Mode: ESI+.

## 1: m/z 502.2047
1) 86.0965/3 = C5H12N+
2) 162.0550/7 = C9H8NO2+
3) 163.0591/2
4) 166.0502/2
5) 190.0495/2
6) 208.0596/2
7) 217.0475/4 = C10H10NaO4+
8) 232.0707/71 = C11H13NaO4+•
9) 233.0768/22
10) 234.0805/2
11) 248.0891/5 = C11H15NNaO4+
12) 260.0892/2
13) 262.1047/15 = C12H17NNaO4+
14) 263.1089/2
15) 274.1045/3
16) 292.1151/19 = C13H19NNaO5+
17) 293.1188/3
18) 502.2046/100 = C24H33NNaO9+ (precursor)
Call: C24H33NNaO9+; most likely C24H33NO9 as [M+Na]+. No structure assigned. RT 142 s.
Ranked candidates for C24H33NO9 [M+Na]+: COc1cc(C(NCCO)C(CO)Oc2c(OC)cc(C=CCO)cc2OC)cc(OC)c1O (in silico) 0.20; not listed 0.80

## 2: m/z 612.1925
1) 81.0337/4 = C5H5O+
2) 85.0285/4
3) 109.0286/5 = C6H5O2+
4) 121.0284/49 = C7H5O2+
5) 122.0319/3
6) 127.0390/3
7) 139.0390/3
8) 147.0443/2
9) 151.0391/100 = C8H7O3+
10) 152.0424/10
11) 169.0496/12 = C8H9O4+
12) 207.0653/3
13) 265.0703/10 = C13H13O6+
14) 283.0811/4
15) 295.0806/7 = C14H15O7+
16) 303.0493/13 = C15H11O7+
17) 304.0528/5
18) 313.0912/6 = C14H17O8+
Call: Likely COc1cc2ccc1OC1OC(COC(=O)c3ccc(cc3)OC3OC(COC2=O)C(O)C(O)C3O)C(O)C(O)C1O or a close isomer (C27H30O15, [M+NH4]+). RT 148 s.
Ranked candidates for C27H30O15 [M+NH4]+: COc1cc2ccc1OC1OC(COC(=O)c3ccc(cc3)OC3OC(COC2=O)C(O)C(O)C3O)C(O)C(O)C1O 0.72; not listed 0.28

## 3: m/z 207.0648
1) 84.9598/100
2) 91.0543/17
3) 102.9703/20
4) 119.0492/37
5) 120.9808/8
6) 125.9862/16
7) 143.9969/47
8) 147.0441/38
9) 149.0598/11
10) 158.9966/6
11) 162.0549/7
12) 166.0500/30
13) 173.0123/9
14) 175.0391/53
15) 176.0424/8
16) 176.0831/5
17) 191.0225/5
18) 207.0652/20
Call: Probably not a sample metabolite as such: calcium adduct ion, CaC5H15N2O4+. RT 151 s.

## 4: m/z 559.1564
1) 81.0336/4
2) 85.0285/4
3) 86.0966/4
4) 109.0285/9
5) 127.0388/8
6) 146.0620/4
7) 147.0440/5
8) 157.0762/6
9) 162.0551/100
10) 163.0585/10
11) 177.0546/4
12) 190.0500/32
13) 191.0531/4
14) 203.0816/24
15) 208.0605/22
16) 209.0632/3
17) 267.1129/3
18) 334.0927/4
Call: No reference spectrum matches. No confident formula. Low-mass fragments fit 157.0762 C10H9N2+, 109.0285 C6H5O2+. RT 152 s.

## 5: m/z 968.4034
1) 91.0542/4
2) 119.0492/11 = C8H7O+
3) 147.0441/100 = C9H7O2+
4) 148.0474/9
5) 175.0389/10 = C10H7O3+
6) 177.0547/9 = C10H9O3+
7) 203.1178/4 = C12H15N2O+
8) 204.1020/35 = C12H14NO2+
9) 205.1053/4
10) 207.0653/33 = C11H11O4+
11) 208.0688/4
12) 218.1177/3
13) 274.1907/5 = C16H24N3O+
14) 366.1551/4 = C18H24NO7+
15) 436.2447/3
16) 454.2542/5
17) 600.2938/2
18) 968.4020/13 = C48H62N3O18+ (precursor)
Call: Ion formula probably C48H62N3O18+. RT 146 s.

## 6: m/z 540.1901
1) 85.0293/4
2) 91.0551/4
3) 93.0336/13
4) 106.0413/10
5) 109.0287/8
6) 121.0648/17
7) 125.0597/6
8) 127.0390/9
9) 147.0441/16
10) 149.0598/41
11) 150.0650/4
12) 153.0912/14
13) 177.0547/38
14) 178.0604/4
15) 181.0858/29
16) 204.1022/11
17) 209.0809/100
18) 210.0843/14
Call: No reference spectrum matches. No confident formula. Low-mass fragments fit 109.0287 C6H5O2+, 93.0336 C6H5O+. RT 150 s.

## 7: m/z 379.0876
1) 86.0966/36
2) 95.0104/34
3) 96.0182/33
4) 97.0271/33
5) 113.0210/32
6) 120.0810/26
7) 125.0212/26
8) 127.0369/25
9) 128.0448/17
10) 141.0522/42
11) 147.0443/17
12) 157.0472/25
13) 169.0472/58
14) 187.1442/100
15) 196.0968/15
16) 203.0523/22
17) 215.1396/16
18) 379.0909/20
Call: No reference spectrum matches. No confident formula. Low-mass fragments fit 120.0810 C8H10N+, 86.0966 C5H12N+. Often a marker: 120.0810 (phenylalanine immonium), 86.0966 (leucine or isoleucine immonium); isomers are possible. RT 144 s.

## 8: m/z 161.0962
1) 80.9453/5
2) 84.9598/10
3) 89.0386/6 = C7H5+ loss of C4H8O
4) 103.0543/18 = C8H7+ loss of C3H6O
5) 105.0699/18 = C8H9+ loss of C3H4O
6) 116.9662/14
7) 117.0336/10 = C8H5O+ loss of C3H8
8) 119.0857/8 = C9H11+ loss of C2H2O
9) 131.0492/46 = C9H7O+ loss of C2H6
10) 133.0648/100 = C9H9O+ loss of C2H4
11) 134.0682/10
12) 135.0441/27
13) 137.9867/4
14) 138.9861/4
15) 139.9822/33
16) 144.0809/27
17) 145.0285/21
18) 161.0962/85 = C11H13O+ (precursor)
Call: C11H13O+; most likely C11H12O as [M+H]+. No structure assigned. RT 142 s.

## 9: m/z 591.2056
1) 89.0597/5 = C4H9O2+
2) 95.0105/5 = C3H4NaO2+
3) 113.0209/6 = C3H6NaO3+
4) 127.0391/2 = C6H7O3+
5) 133.0876/3
6) 177.0547/6 = C10H9O3+
7) 185.0422/14 = C6H10NaO5+
8) 201.0369/6 = C6H10NaO6+
9) 203.0526/5 = C6H12NaO6+
10) 203.0821/2
11) 217.0474/3 = C10H10NaO4+
12) 231.1380/6 = C15H19O2+
13) 232.0706/29 = C11H13NaO4+•
14) 233.0793/5 = C11H14NaO4+
15) 365.1202/3 = C16H22NaO8+
16) 381.1163/6
17) 407.1306/4 = C18H24NaO9+
18) 591.2052/100 = C27H36NaO13+ (precursor)
Call: C27H36NaO13+; most likely C27H36O13 as [M+Na]+. No structure assigned. RT 145 s.
Ranked candidates for C27H36O13 [M+Na]+: Citrusin B, COc1cc(C(O)C(CO)Oc2c(OC)cc(C=CCO)cc2OC)ccc1OC1OC(CO)C(O)C(O)C1O 0.06; COc1cc(C(O)C(COC2OC(CO)C(O)C(O)C2O)Oc2c(OC)cc(C=CCO)cc2OC)ccc1O 0.05; Guaiacylglycerol beta-sinapyl ether 7-O-glucoside, COc1cc(C(OC2OC(CO)C(O)C(O)C2O)C(CO)Oc2c(OC)cc(C=CCO)cc2OC)ccc1O 0.05; not listed 0.84

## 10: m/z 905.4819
1) 145.0285/8 = C9H5O2+
2) 147.0441/68 = C9H7O2+
3) 177.0547/45 = C10H9O3+
4) 203.1178/10 = C12H15N2O+
5) 204.1021/100 = C12H14NO2+
6) 205.1054/12
7) 221.1286/14 = C12H17N2O2+
8) 234.1125/34 = C13H16NO3+
9) 274.1910/15 = C16H24N3O+
10) 275.1743/26
11) 292.2015/86 = C16H26N3O2+
12) 293.2047/17
13) 305.1841/9 = C13H21N8O+
14) 322.2122/32 = C17H28N3O3+
15) 438.2388/100
16) 439.2421/30
17) 468.2494/95
18) 469.2522/31
Call: Ion formula probably C46H65N8O11+. The call may need more than this one scan. RT 153 s.

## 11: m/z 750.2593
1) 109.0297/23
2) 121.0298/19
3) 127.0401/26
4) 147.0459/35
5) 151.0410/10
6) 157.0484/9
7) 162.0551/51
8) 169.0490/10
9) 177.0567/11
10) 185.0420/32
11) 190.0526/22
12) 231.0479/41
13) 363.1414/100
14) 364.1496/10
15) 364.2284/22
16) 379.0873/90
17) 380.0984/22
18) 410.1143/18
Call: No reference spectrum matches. No confident formula. RT 144 s.

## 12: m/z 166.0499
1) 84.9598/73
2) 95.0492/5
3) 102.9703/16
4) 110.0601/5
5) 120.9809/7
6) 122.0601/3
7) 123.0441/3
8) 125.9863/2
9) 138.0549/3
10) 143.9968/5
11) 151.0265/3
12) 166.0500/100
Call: Probably not a sample metabolite as such: calcium adduct ion, CaC2H12N3O3+. RT 153 s.

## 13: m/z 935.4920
1) 145.0284/12 = C9H5O2+
2) 147.0441/29 = C9H7O2+
3) 177.0546/55 = C10H9O3+
4) 204.1020/39 = C12H14NO2+
5) 234.1124/45 = C13H16NO3+
6) 235.1159/6
7) 274.1909/6 = C16H24N3O+
8) 275.1742/11
9) 292.2014/38 = C16H26N3O2+
10) 293.2047/6
11) 304.2014/7 = C17H26N3O2+
12) 305.1838/10
13) 322.2122/39 = C17H28N3O3+
14) 323.2153/8
15) 438.2392/11 = C25H32N3O4+
16) 468.2492/100 = C26H34N3O5+
17) 469.2519/33
18) 498.2598/9 = C27H36N3O6+
Call: Tentatively COc1cc(C=CC(=O)NCCCCN(CCCN)C(=O)C=Cc2ccc(O)cc2)ccc1O or a related isomer (C26H33N3O5, [2M+H]+). Another ion of the same compound would help confirm this. RT 154 s.

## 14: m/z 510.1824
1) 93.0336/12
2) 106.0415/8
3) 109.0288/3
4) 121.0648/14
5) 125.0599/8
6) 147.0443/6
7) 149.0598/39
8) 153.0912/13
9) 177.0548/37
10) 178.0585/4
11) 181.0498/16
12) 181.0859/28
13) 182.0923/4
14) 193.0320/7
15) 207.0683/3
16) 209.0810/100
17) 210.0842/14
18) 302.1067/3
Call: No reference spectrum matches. No confident formula. Low-mass fragments fit 125.0599 C7H9O2+, 93.0336 C6H5O+. RT 144 s.

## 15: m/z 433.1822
1) 85.0285/3
2) 95.0491/3
3) 122.0601/2
4) 123.0440/4 = C7H7O2+
5) 137.0471/4
6) 138.0550/3
7) 153.0546/6 = C8H9O3+
8) 166.0500/100 = C8H8NO3+
9) 167.0536/10
10) 169.0495/3
11) 181.0369/10
12) 194.0448/18 = C9H8NO4+
13) 195.0522/10
14) 196.0605/68 = C9H10NO4+
15) 224.0555/15 = C10H10NO5+
16) 225.0632/5
17) 226.0711/5 = C10H12NO5+
18) 256.0815/3
Call: C18H29N2O10+; most likely C18H25NO10 as [M+NH4]+. No structure assigned. RT 143 s.

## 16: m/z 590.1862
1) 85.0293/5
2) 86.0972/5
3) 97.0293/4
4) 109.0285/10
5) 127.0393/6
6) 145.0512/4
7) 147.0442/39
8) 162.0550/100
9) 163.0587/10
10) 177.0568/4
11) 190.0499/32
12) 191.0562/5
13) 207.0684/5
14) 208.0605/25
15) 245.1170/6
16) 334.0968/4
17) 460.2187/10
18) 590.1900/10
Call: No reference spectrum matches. No confident formula. Low-mass fragments fit 127.0393 C6H7O3+, 109.0285 C6H5O2+, 85.0293 C4H5O2+. RT 152 s.

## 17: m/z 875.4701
1) 119.0492/2
2) 147.0440/49 = C9H7O2+
3) 148.0473/5
4) 203.1178/8 = C12H15N2O+
5) 204.1019/76 = C12H14NO2+
6) 205.1053/10
7) 218.1177/5 = C13H16NO2+
8) 221.1285/11 = C12H17N2O2+
9) 274.1909/10 = C16H24N3O+
10) 275.1741/19
11) 276.1776/3
12) 292.2014/63 = C16H26N3O2+
13) 293.2044/12
14) 421.2117/5
15) 438.2387/100 = C25H32N3O4+
16) 439.2418/31
17) 440.2443/3
Call: Ion formula probably C50H63N6O8+. RT 150 s.

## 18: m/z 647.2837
1) 109.0286/5 = C6H5O2+
2) 127.0389/4 = C6H7O3+
3) 145.0285/17 = C9H5O2+
4) 147.0440/10 = C9H7O2+
5) 162.0549/6 = C9H8NO2+
6) 163.0390/11 = C9H7O3+
7) 166.0499/4 = C8H8NO3+
8) 175.0392/20 = C10H7O3+
9) 177.0547/100 = C10H9O3+
10) 178.0580/12
11) 207.0653/75 = C11H11O4+
12) 208.0692/10
13) 221.0810/16 = C12H13O4+
14) 279.1698/34 = C15H23N2O3+
15) 280.1732/6
16) 351.1075/4 = C17H19O8+
17) 369.1172/4
18) 647.2822/12 = C32H43N2O12+ (precursor)
Call: C32H43N2O12+; most likely C32H42N2O12 as [M+H]+. No structure assigned. RT 155 s.

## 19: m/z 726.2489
1) 76.0218/18 = C2H6NS+
2) 93.0336/13 = C6H5O+
3) 106.0413/8
4) 121.0648/14 = C8H9O+
5) 125.0597/7 = C7H9O2+
6) 149.0598/40 = C9H9O2+
7) 153.0910/14 = C9H13O2+
8) 162.0220/25 = C5H8NO3S+
9) 177.0547/32 = C10H9O3+
10) 179.0485/45
11) 181.0860/30 = C10H13O3+
12) 209.0810/100 = C11H13O4+
13) 210.0844/12
14) 223.0425/11 = C11H11O3S+
15) 233.0592/13
16) 308.0904/46
17) 338.2047/34
18) 339.2084/11
Call: Ion formula probably C32H44N3O14S+. RT 145 s.
Ranked candidates for C32H43N3O14S [M+H]+: COc1cc(C(SCC(NC(=O)CCC(N)C(=O)O)C(=O)NCC(=O)O)C(CO)Oc2c(OC)cc(C=CCO)cc2OC)cc(OC)c1O (in silico) 0.12; not listed 0.88

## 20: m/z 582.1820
1) 81.0338/3
2) 97.0285/3
3) 109.0284/4
4) 121.0285/100 = C7H5O2+
5) 122.0318/7
6) 127.0389/3
7) 139.0390/9 = C7H7O3+
8) 147.0442/4 = C9H7O2+
9) 167.0701/2
10) 177.0550/3
11) 207.0651/2
12) 211.0965/4
13) 227.1069/3
14) 230.0425/4
15) 265.0703/15 = C13H13O6+
16) 266.0740/2
17) 283.0810/8 = C13H15O7+
18) 374.0851/8
Call: C26H32NO14+; most likely C26H28O14 as [M+NH4]+. No structure assigned. RT 146 s.
Ranked candidates for C26H28O14 [M+NH4]+: O=C1OCC2OC(Oc3ccc(cc3)C(=O)OCC3OC(Oc4ccc1cc4)C(O)C(O)C3O)C(O)C(O)C2O (in silico) 0.09; O=C(OCC1OC2OC3C(OC(COC(=O)c4ccc(O)cc4)C(O)C3O)OC2C(O)C1O)c1ccc(O)cc1 (in silico) 0.03; not listed 0.88

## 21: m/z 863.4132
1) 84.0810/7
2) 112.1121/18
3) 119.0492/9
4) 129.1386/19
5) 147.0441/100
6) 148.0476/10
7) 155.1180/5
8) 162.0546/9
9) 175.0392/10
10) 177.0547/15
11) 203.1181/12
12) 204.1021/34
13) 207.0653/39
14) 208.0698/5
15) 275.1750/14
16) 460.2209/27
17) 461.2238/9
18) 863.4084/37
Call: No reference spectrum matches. No confident formula. Low-mass fragments fit 155.1180 C8H15N2O+, 129.1386 C7H17N2+, 112.1121 C7H14N+, 84.0810 C5H10N+. RT 151 s.

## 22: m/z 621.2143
1) 95.0104/4 = C3H4NaO2+
2) 113.0209/6 = C3H6NaO3+
3) 131.0493/2 = C9H7O+
4) 140.0701/3
5) 177.0548/10 = C10H9O3+
6) 181.0497/6 = C9H9O4+
7) 185.0421/13 = C6H10NaO5+
8) 201.0368/4 = C6H10NaO6+
9) 203.0525/4 = C6H12NaO6+
10) 215.0713/3 = C13H11O3+
11) 232.0707/31 = C11H13NaO4+•
12) 233.0775/12 = C11H14NaO4+
13) 287.0545/25 = C15H11O6+
14) 288.0578/5
15) 395.1316/4
16) 407.1316/4
17) 411.1255/5 = C17H24NaO10+
18) 621.2156/100 = C28H38NaO14+ (precursor)
Call: Tentatively COc1cc(C(O)C(COC2OC(CO)C(O)C(O)C2O)Oc2c(OC)cc(C=CCO)cc2OC)cc(OC)c1O or a related isomer (C28H38O14, [M+Na]+). RT 143 s.
Ranked candidates for C28H38O14 [M+Na]+: COc1cc(C(O)C(COC2OC(CO)C(O)C(O)C2O)Oc2c(OC)cc(C=CCO)cc2OC)cc(OC)c1O 0.12; not listed 0.88

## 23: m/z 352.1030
1) 81.0337/2
2) 85.0286/3
3) 97.0284/4
4) 109.0285/4 = C6H5O2+
5) 120.0809/4 = C8H10N+
6) 127.0390/3
7) 147.0441/12 = C9H7O2+
8) 162.0550/100 = C9H8NO2+
9) 163.0587/12
10) 190.0499/20 = C10H8NO3+
11) 191.0558/3
12) 204.1023/3
13) 208.0605/11 = C10H10NO4+
14) 221.0244/5
15) 262.0706/3
Call: The ion is C16H18NO8+. This scan alone may not settle the call. RT 155 s.

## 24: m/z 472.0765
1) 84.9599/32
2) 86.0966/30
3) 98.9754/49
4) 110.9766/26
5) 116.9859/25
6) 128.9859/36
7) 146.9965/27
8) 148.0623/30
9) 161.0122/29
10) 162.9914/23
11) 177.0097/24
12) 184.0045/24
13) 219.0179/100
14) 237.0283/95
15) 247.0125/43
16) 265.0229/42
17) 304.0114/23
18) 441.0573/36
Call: Reads as metal adduct ion. RT 144 s.

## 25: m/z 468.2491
1) 145.0285/30 = C9H5O2+
2) 147.0441/49 = C9H7O2+
3) 177.0547/100 = C10H9O3+
4) 178.0580/11
5) 204.1020/64 = C12H14NO2+
6) 205.1054/9
7) 221.1286/8 = C12H17N2O2+
8) 233.1285/7 = C13H17N2O2+
9) 234.1125/58 = C13H16NO3+
10) 235.1157/8
11) 251.1390/7 = C13H19N2O3+
12) 275.1748/19 = C16H23N2O2+
13) 292.2014/60 = C16H26N3O2+
14) 293.2046/12
15) 305.1842/14
16) 322.2123/48 = C17H28N3O3+
17) 323.2155/11
18) 468.2493/60 = C26H34N3O5+ (precursor)
Call: Tentatively COc1cc(C=CC(=O)NCCCCN(CCCN)C(=O)C=Cc2ccc(O)cc2)ccc1O or a related isomer (C26H33N3O5, [M+H]+). Likely class: Cinnamic acids and derivatives. RT 148 s.
Ranked candidates for C26H33N3O5 [M+H]+: COc1cc(C=CC(=O)NCCCCN(CCCN)C(=O)C=Cc2ccc(O)cc2)ccc1O 0.12; COc1cc(C=CC(=O)NCCCCNCCCNC(=O)C=Cc2ccc(O)cc2)ccc1O 0.11; COc1cc(C=CC(=O)N(CCCCN)CCCNC(=O)C=Cc2ccc(O)cc2)ccc1O 0.10; COc1cc(C=CC(=O)NCCCNCCCCNC(=O)C=Cc2ccc(O)cc2)ccc1O 0.05; not listed 0.62

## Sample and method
Species: Zea mays with Bacillus subtilis
MS platform: Q-Exactive
Preparation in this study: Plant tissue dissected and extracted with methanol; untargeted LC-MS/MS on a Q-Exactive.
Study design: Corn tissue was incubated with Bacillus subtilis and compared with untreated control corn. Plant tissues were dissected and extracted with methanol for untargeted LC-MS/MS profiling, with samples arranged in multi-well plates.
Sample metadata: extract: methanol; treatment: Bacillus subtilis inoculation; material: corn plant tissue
Dataset: Corn-Bacillus Interaction V
